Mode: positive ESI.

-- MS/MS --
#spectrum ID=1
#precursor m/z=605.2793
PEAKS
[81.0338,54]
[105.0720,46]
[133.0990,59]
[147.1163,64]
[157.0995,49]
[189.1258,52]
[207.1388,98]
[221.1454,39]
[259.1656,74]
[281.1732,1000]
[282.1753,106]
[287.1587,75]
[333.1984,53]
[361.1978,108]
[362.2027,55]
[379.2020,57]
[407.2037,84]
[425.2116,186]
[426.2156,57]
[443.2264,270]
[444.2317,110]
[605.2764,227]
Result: Mass differences fit C6H10O5 to 443.2264, C12H20O10 to 281.1732. Low-mass fragments fit 147.1163 C11H15+, 81.0338 C5H5O+. Formula: undetermined. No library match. RT = 204 s

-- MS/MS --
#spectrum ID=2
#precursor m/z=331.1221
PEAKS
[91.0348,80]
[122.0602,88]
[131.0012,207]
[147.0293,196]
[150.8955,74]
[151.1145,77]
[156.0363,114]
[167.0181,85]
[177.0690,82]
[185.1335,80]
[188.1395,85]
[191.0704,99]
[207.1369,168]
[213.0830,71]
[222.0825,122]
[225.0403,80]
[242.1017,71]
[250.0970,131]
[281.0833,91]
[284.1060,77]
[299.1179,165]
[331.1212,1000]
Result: Low-mass fragments fit 122.0602 C7H8NO+. Formula: undetermined. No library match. RT = 204 s

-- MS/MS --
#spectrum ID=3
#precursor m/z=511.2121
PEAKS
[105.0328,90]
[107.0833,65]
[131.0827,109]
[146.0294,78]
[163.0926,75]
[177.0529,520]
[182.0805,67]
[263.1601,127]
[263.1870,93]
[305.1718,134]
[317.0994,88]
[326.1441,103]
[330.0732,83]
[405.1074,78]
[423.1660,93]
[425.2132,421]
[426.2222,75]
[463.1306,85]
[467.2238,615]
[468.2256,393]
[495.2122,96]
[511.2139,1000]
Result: Ion formula probably C23H36NaO11+. This scan alone may not settle the call. RT = 208 s.
Annotated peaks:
- 105.0328: C7H5O+
- 177.0529: C10H9O3+
- 317.0994: C15H18NaO6+
- 467.2238: C22H36NaO9+ (CO2 lost)
- 511.2139: precursor

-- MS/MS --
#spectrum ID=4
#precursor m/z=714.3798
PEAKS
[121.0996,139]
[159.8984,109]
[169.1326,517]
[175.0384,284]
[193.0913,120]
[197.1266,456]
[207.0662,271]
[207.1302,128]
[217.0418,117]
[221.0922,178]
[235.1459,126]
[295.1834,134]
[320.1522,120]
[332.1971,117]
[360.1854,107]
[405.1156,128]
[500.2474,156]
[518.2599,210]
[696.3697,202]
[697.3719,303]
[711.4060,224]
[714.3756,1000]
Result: Ion C35H52N7O9+, likely [M+H]+ of C35H51N7O9; structure open. Class: Carboxylic acids and derivatives. This scan alone may not settle the call. RT = 213 s.
Annotated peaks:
- 121.0996: C9H13+
- 169.1326: C9H17N2O+
- 175.0384: C10H7O3+
- 193.0913: C5H13N4O4+
- 197.1266: C10H17N2O2+
- 221.0922: C14H11N3+•
- 235.1459: C18H19+
- 332.1971: C23H26NO+
- 360.1854: C14H26N5O6+
- 405.1156: C20H21O9+
- 500.2474: C25H34N5O6+
- 696.3697: C35H50N7O8+ (H2O lost)
- 697.3719: C35H51N7O8+•
- 714.3756: precursor
Ranked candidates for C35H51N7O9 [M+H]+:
- 0.19 CC(C)C1NC(=O)C2CCCN2C(=O)C(C(C)C)NC(=O)C2CCCN2C(=O)C(C(C)O)NC(=O)CNC(=O)C(Cc2ccc(O)cc2)NC1=O (in silico)
- 0.81 none of these

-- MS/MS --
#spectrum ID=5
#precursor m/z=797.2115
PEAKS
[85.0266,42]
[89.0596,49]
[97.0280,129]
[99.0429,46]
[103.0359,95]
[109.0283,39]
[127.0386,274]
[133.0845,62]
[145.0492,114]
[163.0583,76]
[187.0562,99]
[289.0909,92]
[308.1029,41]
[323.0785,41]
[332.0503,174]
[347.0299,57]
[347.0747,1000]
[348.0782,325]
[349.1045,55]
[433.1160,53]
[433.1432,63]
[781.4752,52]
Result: Ion C35H41O21+, likely [M+H]+ of C35H40O21; structure open. RT = 199 s.
Annotated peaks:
- 85.0266: C4H5O2+
- 89.0596: C4H9O2+
- 97.0280: C5H5O2+
- 99.0429: C5H7O2+
- 127.0386: C6H7O3+
- 133.0845: C6H13O3+
- 145.0492: C6H9O4+
- 163.0583: C6H11O5+
- 289.0909: C12H17O8+
- 323.0785: C8H19O13+
- 332.0503: C16H12O8+•
- 347.0747: C17H15O8+
- 349.1045: C21H17O5+

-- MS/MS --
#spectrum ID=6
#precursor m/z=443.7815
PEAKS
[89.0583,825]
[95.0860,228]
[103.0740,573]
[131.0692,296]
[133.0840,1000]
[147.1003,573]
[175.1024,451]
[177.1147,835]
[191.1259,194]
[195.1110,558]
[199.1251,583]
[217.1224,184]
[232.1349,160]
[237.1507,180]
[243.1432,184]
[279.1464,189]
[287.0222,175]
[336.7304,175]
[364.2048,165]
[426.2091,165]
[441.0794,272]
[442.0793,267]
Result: Low-mass fragments fit 95.0860 C7H11+, 89.0583 C4H9O2+. Formula: undetermined. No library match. RT = 209 s

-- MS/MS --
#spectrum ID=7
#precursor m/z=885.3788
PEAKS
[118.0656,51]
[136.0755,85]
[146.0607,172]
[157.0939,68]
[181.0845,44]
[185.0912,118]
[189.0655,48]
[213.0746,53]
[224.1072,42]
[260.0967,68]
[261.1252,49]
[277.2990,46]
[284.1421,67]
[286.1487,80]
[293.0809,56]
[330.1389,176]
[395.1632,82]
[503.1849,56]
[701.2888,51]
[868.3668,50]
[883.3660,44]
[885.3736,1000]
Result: Low-mass fragments fit 136.0755 C8H10NO+. Formula: undetermined. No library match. RT = 207 s

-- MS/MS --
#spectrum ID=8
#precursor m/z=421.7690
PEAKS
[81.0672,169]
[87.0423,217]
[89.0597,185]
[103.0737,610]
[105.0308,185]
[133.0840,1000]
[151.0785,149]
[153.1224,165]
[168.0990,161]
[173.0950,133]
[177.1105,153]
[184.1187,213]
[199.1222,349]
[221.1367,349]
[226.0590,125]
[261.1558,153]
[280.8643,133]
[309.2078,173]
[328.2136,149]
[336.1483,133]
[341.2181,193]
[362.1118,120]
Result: Low-mass fragments fit 89.0597 C4H9O2+, 87.0423 C4H7O2+. Formula: undetermined. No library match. RT = 204 s

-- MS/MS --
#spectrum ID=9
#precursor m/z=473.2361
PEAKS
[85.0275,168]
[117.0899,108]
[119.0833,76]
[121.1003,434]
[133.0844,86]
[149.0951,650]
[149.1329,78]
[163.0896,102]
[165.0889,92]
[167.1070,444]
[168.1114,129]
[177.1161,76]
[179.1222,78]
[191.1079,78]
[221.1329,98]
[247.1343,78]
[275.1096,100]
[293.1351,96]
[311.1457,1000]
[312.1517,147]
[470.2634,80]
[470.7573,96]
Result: Ion formula probably C23H37O10+. RT = 210 s.
Annotated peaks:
- 85.0275: C4H5O2+
- 117.0899: C6H13O2+
- 121.1003: C9H13+
- 133.0844: C6H13O3+
- 149.0951: C10H13O+
- 165.0889: C10H13O2+
- 275.1096: C12H19O7+
- 293.1351: C16H21O5+
- 311.1457: C16H23O6+

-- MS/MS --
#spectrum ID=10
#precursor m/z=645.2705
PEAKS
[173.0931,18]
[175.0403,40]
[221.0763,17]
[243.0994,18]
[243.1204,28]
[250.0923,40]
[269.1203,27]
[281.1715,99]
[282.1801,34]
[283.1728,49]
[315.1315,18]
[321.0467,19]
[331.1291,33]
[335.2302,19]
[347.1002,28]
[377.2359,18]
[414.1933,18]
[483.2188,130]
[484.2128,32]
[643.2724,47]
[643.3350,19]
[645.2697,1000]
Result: Mass differences fit C6H10O5 to 483.2188. Formula: undetermined. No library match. RT = 204 s

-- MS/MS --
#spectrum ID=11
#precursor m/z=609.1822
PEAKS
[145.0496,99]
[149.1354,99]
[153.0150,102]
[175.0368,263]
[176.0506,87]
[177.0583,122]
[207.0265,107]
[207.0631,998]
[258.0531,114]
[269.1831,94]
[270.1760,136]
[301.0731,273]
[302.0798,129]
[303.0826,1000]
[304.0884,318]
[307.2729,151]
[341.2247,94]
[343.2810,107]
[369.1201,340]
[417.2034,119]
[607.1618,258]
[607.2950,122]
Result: Ion formula probably C28H33O15+. Class: Flavonoids. RT = 201 s.
Annotated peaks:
- 145.0496: C6H9O4+
- 175.0368: C10H7O3+
- 207.0265: C10H7O5+
- 207.0631: C11H11O4+
- 301.0731: C9H17O11+
- 303.0826: C16H15O6+

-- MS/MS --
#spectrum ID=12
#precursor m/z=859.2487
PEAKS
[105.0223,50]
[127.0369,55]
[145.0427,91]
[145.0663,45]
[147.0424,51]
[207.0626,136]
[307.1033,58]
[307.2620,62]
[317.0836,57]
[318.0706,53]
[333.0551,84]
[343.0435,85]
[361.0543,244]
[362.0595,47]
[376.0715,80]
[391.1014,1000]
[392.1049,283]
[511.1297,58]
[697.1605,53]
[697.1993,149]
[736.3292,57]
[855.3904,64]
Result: Ion formula probably C37H47O23+. RT = 199 s.
Annotated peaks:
- 127.0369: C6H7O3+
- 147.0424: C9H7O2+
- 207.0626: C11H11O4+
- 307.2620: C20H35O2+
- 317.0836: C13H17O9+
- 343.0435: C17H11O8+
- 361.0543: C17H13O9+
- 391.1014: C19H19O9+
- 697.1605: C30H33O19+
Ranked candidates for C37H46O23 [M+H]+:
- 0.10 COc1cc(-c2oc3c(OC)c(O)c(OC)c(OC)c3c(=O)c2OC2OC(COC(=O)CC(C)(O)CC(=O)OC3OC(CO)C(O)C(O)C3O)C(O)C(O)C2O)ccc1O
- 0.90 none of these

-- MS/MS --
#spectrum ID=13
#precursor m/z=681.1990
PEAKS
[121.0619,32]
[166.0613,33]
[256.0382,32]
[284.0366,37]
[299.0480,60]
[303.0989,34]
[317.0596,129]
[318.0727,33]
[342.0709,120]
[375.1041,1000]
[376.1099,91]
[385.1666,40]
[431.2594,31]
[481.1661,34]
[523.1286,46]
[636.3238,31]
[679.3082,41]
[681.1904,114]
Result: Ion formula probably C31H37O17+. RT = 207 s.
Annotated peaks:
- 342.0709: C18H14O7+•
- 375.1041: C19H19O8+
- 523.1286: C20H27O16+
- 681.1904: precursor

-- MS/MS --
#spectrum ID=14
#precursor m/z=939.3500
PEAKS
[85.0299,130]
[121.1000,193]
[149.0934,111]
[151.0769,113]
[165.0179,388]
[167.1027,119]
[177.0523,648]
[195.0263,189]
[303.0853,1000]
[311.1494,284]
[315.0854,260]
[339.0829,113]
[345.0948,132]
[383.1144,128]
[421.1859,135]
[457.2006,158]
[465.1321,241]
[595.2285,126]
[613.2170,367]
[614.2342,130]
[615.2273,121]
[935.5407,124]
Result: Ion C44H59O22+, likely [M+H]+ of C44H58O22; structure open. This scan alone may not settle the call. RT = 211 s.
Annotated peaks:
- 121.1000: C9H13+
- 165.0179: C8H5O4+
- 177.0523: C10H9O3+
- 195.0263: C9H7O5+
- 303.0853: C16H15O6+
- 315.0854: C17H15O6+
- 339.0829: C19H15O6+
- 345.0948: C18H17O7+
- 383.1144: C14H23O12+
- 421.1859: C15H33O13+
- 613.2170: C21H41O20+

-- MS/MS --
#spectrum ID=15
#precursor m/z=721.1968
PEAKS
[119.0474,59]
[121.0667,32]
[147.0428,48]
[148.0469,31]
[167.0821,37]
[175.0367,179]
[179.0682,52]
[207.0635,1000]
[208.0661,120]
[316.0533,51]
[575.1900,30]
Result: Ion formula probably C33H37O18+. RT = 213 s.
Annotated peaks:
- 119.0474: C8H7O+
- 147.0428: C9H7O2+
- 175.0367: C10H7O3+
- 179.0682: C10H11O3+
- 207.0635: C11H11O4+

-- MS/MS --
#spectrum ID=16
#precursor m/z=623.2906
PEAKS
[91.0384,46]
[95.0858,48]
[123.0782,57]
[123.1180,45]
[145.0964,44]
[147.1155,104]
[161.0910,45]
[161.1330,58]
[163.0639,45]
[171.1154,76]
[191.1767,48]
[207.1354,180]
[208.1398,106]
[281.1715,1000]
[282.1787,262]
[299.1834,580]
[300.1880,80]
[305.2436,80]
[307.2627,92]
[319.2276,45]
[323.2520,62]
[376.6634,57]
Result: Mass differences fit C12H20O10 to 299.1834. Low-mass fragments fit 171.1154 C13H15+, 147.1155 C11H15+. Formula: undetermined. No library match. RT = 214 s

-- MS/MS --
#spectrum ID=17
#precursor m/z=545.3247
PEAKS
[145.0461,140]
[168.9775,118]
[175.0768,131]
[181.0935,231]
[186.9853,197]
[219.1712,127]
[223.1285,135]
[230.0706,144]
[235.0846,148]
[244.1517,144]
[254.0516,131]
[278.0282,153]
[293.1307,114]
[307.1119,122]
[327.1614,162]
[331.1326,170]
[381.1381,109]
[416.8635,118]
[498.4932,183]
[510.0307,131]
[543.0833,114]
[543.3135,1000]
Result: Formula: undetermined. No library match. RT = 203 s

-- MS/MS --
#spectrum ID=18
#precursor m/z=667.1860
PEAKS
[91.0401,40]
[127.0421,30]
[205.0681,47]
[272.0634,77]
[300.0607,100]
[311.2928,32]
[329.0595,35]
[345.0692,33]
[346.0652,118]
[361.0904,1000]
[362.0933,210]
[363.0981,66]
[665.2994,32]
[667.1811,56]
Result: Tentatively COc1cc(-c2cc(=O)c3c(O)c(OC)c(O)c(OC)c3o2)ccc1OC1OC(COC(=O)CC(C)(O)CC(=O)O)C(O)C(O)C1O or a related isomer (C30H34O17, [M+H]+). Class: Flavonoids. RT = 208 s.
Annotated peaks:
- 205.0681: C8H13O6+
- 346.0652: C17H14O8+•
- 361.0904: C18H17O8+
- 667.1811: precursor
Ranked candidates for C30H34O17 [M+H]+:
- 0.13 COc1cc(-c2cc(=O)c3c(O)c(OC)c(OC4OC(COC(=O)CC(C)(O)CC(=O)O)C(O)C(O)C4O)c(OC)c3o2)ccc1O
- 0.09 COc1cc(-c2cc(=O)c3c(O)c(OC)c(O)c(OC)c3o2)ccc1OC1OC(COC(=O)CC(C)(O)CC(=O)O)C(O)C(O)C1O
- 0.07 COc1cc(-c2cc(=O)c3c(O)c(OC)c(OC4OC(COC(=O)CC(C)(O)CC(=O)O)C(O)C(O)C4O)cc3o2)cc(OC)c1O (in silico)
- 0.71 none of these

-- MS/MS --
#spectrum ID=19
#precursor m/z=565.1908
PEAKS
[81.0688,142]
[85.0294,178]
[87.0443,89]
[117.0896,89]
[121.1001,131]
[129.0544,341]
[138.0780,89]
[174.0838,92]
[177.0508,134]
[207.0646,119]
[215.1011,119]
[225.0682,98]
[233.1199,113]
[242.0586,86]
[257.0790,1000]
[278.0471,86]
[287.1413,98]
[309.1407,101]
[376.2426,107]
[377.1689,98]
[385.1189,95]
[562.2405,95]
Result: Ion C27H33O13+, likely [M+H]+ of C27H32O13; structure open. RT = 203 s.
Annotated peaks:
- 81.0688: C6H9+
- 87.0443: C4H7O2+
- 117.0896: C6H13O2+
- 121.1001: C9H13+
- 129.0544: C6H9O3+
- 207.0646: C11H11O4+
- 257.0790: C15H13O4+
- 287.1413: C21H19O+
- 377.1689: C24H25O4+
Ranked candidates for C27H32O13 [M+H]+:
- 0.20 Pinocembrin 7-rhamnosylglucoside, CC1OC(OC2C(Oc3cc(O)c4c(c3)OC(c3ccccc3)CC4=O)OC(CO)C(O)C2O)C(O)C(O)C1O
- 0.17 CC1OC(OCC2OC(Oc3cc(O)c4c(c3)OC(c3ccccc3)CC4=O)C(O)C(O)C2O)C(O)C(O)C1O
- 0.05 CC1OC(OC2C(Oc3cc(O)c4c(c3)OC(c3ccc(O)cc3)CC4=O)OC(CO)C(O)C2O)CC(O)C1O
- 0.03 CC1OC(OC2C(O)C(CO)OC(Oc3cc(O)c4c(c3)OC(c3ccccc3)CC4=O)C2O)C(O)C(O)C1O
- 0.55 none of these

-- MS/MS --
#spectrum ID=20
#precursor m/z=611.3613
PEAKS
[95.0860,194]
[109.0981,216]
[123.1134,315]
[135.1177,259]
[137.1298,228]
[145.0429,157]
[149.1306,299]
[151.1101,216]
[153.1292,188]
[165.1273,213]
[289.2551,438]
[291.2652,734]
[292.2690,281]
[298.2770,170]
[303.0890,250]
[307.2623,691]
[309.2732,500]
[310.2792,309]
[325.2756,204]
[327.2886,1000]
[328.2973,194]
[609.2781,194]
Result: Low-mass fragments fit 165.1273 C11H17O+, 95.0860 C7H11+. Formula: undetermined. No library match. RT = 205 s

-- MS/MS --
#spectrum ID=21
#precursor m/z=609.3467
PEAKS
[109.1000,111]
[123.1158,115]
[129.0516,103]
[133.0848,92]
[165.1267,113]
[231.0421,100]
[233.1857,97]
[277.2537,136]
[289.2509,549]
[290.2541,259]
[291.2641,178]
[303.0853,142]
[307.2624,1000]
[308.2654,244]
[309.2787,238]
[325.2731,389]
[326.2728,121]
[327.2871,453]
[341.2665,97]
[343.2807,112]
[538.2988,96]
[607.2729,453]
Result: Low-mass fragments fit 123.1158 C9H15+, 109.1000 C8H13+. Formula: undetermined. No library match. RT = 207 s

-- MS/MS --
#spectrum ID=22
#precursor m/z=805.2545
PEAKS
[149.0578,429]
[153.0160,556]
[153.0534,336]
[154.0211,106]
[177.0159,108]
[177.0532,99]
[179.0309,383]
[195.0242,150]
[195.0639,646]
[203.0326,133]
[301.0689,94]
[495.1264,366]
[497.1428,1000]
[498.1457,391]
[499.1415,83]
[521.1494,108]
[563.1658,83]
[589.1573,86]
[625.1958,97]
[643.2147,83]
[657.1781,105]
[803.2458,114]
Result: Ion formula probably C38H45O19+. RT = 209 s.
Annotated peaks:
- 149.0578: C9H9O2+
- 153.0160: C7H5O4+
- 153.0534: C8H9O3+
- 177.0159: C9H5O4+
- 177.0532: C10H9O3+
- 195.0639: C10H11O4+
- 203.0326: C11H7O4+
- 301.0689: C16H13O6+
- 495.1264: C26H23O10+
- 499.1415: C22H27O13+
- 521.1494: C21H29O15+
- 589.1573: C21H33O19+
- 625.1958: C25H37O18+
- 657.1781: C32H33O15+

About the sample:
Species: Citrus sinensis
Acquired on: maXis 4G
Material: leaf
Extract: ethanol (100%)
Study: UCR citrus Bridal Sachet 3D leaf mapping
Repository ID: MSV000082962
